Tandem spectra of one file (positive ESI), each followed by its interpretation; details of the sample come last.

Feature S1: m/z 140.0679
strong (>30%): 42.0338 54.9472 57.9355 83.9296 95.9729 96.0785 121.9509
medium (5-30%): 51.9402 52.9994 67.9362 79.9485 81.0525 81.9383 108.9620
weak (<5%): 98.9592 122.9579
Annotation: Best ion formula, uncertain: C5H11NNaO2+. This spectrum alone may not be enough to confirm it. Some main peaks are unassigned, so the spectrum may be mixed.

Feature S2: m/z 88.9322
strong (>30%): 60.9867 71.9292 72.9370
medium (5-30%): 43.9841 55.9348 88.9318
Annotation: Likely inorganic or metal-containing ion. Estimated probability 0.80.

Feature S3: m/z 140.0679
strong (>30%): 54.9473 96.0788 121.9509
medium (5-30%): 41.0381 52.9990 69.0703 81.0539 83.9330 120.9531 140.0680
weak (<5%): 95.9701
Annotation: Best ion formula, uncertain: C5H11NNaO2+. This spectrum alone may not be enough to confirm it. Some main peaks are unassigned, so the spectrum may be mixed.

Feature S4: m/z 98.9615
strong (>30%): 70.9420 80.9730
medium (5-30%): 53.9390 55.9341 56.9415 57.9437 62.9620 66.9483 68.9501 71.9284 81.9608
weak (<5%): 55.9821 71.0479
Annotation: Likely inorganic or metal-containing ion. Estimated probability 0.80.

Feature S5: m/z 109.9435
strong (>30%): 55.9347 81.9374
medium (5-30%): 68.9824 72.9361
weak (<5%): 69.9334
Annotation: Likely inorganic or metal-containing ion. Estimated probability 0.80.

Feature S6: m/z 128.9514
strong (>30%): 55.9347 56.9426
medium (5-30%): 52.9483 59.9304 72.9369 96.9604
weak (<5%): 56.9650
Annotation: Likely inorganic or metal-containing ion. Estimated probability 0.80.

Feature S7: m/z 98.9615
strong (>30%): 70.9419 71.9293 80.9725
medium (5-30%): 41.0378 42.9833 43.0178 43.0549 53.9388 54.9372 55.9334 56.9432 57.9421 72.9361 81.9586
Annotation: Likely inorganic or metal-containing ion. Estimated probability 0.80.

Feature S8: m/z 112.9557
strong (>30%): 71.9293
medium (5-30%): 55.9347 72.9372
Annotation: Likely inorganic or metal-containing ion. Estimated probability 0.80.

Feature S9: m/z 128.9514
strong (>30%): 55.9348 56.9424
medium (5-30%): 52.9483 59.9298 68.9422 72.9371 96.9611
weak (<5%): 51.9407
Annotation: Likely inorganic or metal-containing ion. Estimated probability 0.80.

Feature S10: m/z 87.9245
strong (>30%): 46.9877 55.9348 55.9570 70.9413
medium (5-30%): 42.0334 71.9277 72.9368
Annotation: Likely inorganic or metal-containing ion. Estimated probability 0.80.

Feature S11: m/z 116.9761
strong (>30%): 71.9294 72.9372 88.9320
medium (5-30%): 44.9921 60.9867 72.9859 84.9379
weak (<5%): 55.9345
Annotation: Likely inorganic or metal-containing ion. Estimated probability 0.80.

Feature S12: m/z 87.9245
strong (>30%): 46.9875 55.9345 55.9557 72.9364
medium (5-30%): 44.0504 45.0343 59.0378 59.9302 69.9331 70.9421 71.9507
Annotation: Likely inorganic or metal-containing ion. Estimated probability 0.80.

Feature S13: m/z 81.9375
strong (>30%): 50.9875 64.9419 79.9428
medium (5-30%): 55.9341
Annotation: Likely inorganic or metal-containing ion. Estimated probability 0.65.

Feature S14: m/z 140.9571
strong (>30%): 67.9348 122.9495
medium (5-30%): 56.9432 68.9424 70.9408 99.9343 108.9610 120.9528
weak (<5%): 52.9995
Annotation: Likely inorganic or metal-containing ion. Estimated probability 0.80.

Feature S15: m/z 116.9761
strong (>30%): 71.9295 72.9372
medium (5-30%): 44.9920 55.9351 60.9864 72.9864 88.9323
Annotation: Likely inorganic or metal-containing ion. Estimated probability 0.80.

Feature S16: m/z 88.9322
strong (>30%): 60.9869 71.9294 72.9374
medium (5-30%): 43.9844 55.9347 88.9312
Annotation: Likely inorganic or metal-containing ion. Estimated probability 0.80.

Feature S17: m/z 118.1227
strong (>30%): 44.0500 [C2H6N+ loss of C4H10O] 58.0657 [C3H8N+ loss of C3H8O] 59.0732 72.0812 [C4H10N+ loss of C2H6O] 72.9373
medium (5-30%): 45.0341 [C2H5O+ loss of C4H11N] 55.9345 62.9832 67.9351 71.9297 74.0973 89.9383 100.1120 [C6H14N+ loss of H2O] 118.1224 [C6H16NO+ precursor]
weak (<5%): 53.9393 73.9373
Annotation: [M+H]+ of C6H15NO, probably N,N-Diethylethanolamine, CCN(CC)CCO. Estimated probability 0.83.
Ranked candidates for C6H15NO [M+H]+: N,N-Diethylethanolamine, CCN(CC)CCO (83%); none of these (17%)

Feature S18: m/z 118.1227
strong (>30%): 58.0656 [C3H8N+ loss of C3H8O] 59.0733 72.0808 [C4H10N+ loss of C2H6O] 72.9375 100.1121 [C6H14N+ loss of H2O]
medium (5-30%): 44.0503 [C2H6N+ loss of C4H10O] 45.0340 [C2H5O+ loss of C4H11N] 67.9356 71.9298 73.9379 74.0962 [C4H12N+ loss of C2H4O] 89.9404 118.1223 [C6H16NO+ precursor]
weak (<5%): 46.0662 62.9816
Annotation: [M+H]+ of C6H15NO, probably N,N-Diethylethanolamine, CCN(CC)CCO. Likely class: Organonitrogen compounds. Estimated probability 0.84.
Ranked candidates for C6H15NO [M+H]+: N,N-Diethylethanolamine, CCN(CC)CCO (84%); none of these (16%)

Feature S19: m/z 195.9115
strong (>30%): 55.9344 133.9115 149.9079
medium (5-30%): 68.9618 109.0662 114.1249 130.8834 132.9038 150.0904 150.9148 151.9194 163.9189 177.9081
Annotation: Likely inorganic or metal-containing ion. Estimated probability 0.80.

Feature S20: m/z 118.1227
strong (>30%): 44.0503 [C2H6N+ loss of C4H10O] 45.0345 58.0656 [C3H8N+ loss of C3H8O] 59.0734 71.9292 72.0812 [C4H10N+ loss of C2H6O] 72.9371
medium (5-30%): 44.0662 46.0648 [C2H8N+ loss of C4H8O] 55.9348 67.9355 73.9379 74.0965 [C4H12N+ loss of C2H4O] 76.9332 89.9392 100.1126 [C6H14N+ loss of H2O] 118.1217 [C6H16NO+ precursor]
weak (<5%): 92.0572
Annotation: Tentatively N,N-Diethylethanolamine, CCN(CC)CCO (C6H15NO, [M+H]+). This spectrum alone may not be enough to confirm it. Estimated probability 0.56.
Ranked candidates for C6H15NO [M+H]+: N,N-Diethylethanolamine, CCN(CC)CCO (56%); none of these (44%)

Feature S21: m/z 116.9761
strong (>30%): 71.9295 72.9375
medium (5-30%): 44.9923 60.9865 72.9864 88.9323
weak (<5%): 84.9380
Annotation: Likely inorganic or metal-containing ion. Estimated probability 0.80.

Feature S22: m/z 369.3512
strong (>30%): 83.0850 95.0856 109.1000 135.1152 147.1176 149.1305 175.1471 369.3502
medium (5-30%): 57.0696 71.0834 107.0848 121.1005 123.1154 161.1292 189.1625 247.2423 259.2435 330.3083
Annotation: Fragments with one fitting formula: 121.1005 C9H13+, 107.0848 C8H11+, 95.0856 C7H11+, 83.0850 C6H11+, 57.0696 C4H9+.

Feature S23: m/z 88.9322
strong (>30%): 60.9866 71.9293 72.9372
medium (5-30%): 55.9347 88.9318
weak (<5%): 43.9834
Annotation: Likely inorganic or metal-containing ion. Estimated probability 0.80.

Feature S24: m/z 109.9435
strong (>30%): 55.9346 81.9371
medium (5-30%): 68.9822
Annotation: Likely inorganic or metal-containing ion. Estimated probability 0.80.

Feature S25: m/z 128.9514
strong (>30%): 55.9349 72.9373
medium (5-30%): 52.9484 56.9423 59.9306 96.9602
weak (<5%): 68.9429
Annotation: Likely inorganic or metal-containing ion. Estimated probability 0.80.

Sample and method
Source: Homo sapiens
Acquired on: 6545 Q-TOF LC/MS
Study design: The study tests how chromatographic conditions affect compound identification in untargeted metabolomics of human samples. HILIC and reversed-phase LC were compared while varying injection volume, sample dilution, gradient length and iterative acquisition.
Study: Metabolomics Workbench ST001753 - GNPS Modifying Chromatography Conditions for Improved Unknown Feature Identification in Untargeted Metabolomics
Keywords: GNPS
